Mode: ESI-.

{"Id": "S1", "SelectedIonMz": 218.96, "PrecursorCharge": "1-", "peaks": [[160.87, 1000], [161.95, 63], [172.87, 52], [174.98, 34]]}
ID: Ion formula probably C8H5Cl2O3-. This spectrum alone may not be enough to confirm it. Retention 4.3 min. Energy setting: 35.

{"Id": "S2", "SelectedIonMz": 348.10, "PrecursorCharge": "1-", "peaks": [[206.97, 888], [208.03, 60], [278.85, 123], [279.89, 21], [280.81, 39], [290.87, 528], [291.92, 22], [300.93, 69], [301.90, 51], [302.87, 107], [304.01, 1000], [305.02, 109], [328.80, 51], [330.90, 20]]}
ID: Ion formula probably C16H18N3O4S-. This spectrum alone may not be enough to confirm it. Retention 4.6 min. Energy setting: 35.

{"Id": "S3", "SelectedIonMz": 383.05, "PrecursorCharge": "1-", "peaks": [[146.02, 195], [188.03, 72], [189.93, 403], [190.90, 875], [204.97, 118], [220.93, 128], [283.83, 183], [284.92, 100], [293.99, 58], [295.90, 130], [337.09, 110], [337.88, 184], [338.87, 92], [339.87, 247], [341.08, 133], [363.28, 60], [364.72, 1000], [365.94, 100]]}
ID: Ion formula probably C12H15O14-. This spectrum alone may not be enough to confirm it. Retention 6.5 min. Energy setting: 35.

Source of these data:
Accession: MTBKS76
